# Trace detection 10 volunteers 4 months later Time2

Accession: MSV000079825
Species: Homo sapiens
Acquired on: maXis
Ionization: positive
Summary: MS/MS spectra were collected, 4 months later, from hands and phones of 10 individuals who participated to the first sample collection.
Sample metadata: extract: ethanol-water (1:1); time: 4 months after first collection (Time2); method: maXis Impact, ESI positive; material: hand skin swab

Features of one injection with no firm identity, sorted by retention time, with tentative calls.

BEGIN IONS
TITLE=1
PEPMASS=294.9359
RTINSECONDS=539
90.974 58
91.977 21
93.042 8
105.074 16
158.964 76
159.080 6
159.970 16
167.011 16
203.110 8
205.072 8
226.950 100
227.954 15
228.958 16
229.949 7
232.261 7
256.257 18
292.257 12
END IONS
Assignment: Likely inorganic or metal-containing ion. Estimated probability 0.80.

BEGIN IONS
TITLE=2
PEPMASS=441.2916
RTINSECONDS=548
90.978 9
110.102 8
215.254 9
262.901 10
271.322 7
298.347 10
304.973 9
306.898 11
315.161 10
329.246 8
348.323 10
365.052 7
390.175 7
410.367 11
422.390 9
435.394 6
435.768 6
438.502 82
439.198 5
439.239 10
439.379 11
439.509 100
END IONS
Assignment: Tentative composition C26H42NaO4+. This ion alone may not settle the call. Some main peaks are unassigned, so the spectrum may be mixed.

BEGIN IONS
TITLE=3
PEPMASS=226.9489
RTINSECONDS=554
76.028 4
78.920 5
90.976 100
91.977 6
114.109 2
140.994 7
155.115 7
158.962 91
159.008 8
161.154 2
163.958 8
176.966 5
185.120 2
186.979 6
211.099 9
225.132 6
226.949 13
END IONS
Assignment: Likely salt cluster ion: C3HO4F3Na3+. This scan alone may not settle the call. Estimated probability 0.87.

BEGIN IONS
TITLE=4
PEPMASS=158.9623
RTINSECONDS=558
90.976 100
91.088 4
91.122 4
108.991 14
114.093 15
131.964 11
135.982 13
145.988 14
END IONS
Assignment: Likely inorganic or metal-containing ion. Estimated probability 0.80.

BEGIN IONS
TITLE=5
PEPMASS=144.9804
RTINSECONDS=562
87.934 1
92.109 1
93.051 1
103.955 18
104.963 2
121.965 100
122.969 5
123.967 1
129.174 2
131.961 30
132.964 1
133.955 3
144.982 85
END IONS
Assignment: Likely inorganic or metal-containing ion. Estimated probability 0.80.

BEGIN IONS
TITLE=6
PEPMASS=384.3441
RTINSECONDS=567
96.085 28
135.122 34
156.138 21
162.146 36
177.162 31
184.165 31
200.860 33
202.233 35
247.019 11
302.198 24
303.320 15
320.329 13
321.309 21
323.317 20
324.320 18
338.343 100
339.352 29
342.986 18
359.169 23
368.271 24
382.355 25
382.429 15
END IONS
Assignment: Tentative composition C23H46NO3+. This scan alone may not settle the call. Some main peaks are unassigned, so the spectrum may be mixed.

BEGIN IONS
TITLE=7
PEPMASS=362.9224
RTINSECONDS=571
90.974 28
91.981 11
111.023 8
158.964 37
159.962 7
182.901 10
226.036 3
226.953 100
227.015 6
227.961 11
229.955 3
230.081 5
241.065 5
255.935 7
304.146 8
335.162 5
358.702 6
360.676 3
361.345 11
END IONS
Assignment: Likely inorganic or metal-containing ion. Estimated probability 0.80.

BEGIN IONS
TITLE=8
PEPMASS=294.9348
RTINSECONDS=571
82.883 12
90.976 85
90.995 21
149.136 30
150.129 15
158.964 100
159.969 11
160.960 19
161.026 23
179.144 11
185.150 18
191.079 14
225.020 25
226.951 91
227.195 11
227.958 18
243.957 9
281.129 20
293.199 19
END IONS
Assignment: Likely inorganic or metal-containing ion. Estimated probability 0.80.

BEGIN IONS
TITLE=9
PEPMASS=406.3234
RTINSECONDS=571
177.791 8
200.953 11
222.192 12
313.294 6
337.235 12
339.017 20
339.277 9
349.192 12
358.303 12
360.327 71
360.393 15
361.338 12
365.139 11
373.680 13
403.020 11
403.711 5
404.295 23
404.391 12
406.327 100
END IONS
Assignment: Tentative composition C23H45NNaO3+. This ion alone may not settle the call.

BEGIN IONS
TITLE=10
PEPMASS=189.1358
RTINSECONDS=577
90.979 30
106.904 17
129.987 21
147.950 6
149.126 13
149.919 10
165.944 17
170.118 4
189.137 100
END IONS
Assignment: Tentative composition C12H17N2+. This scan alone may not settle the call.

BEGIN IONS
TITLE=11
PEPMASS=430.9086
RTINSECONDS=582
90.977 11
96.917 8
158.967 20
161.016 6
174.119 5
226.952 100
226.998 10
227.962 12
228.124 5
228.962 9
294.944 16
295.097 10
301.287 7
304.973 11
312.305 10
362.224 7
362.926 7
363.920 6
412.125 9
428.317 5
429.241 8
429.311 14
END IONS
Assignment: Likely inorganic or metal-containing ion. This scan alone may not settle the call. Estimated probability 0.74.

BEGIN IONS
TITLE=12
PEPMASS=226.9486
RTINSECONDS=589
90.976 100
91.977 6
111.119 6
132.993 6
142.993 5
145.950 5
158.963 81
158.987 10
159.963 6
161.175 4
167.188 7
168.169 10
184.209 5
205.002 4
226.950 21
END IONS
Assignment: Likely salt cluster ion: C3HO4F3Na3+. This scan alone may not settle the call. Estimated probability 0.90.

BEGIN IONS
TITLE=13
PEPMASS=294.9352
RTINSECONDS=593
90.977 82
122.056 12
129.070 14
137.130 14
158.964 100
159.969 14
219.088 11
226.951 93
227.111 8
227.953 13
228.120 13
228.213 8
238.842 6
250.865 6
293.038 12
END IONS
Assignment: Likely inorganic or metal-containing ion. Estimated probability 0.80.

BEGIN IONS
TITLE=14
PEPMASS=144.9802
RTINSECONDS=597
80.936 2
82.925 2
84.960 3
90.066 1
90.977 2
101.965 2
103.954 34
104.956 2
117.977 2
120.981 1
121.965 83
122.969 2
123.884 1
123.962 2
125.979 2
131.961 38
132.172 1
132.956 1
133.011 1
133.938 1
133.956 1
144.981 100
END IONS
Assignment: Likely inorganic or metal-containing ion. Estimated probability 0.80.
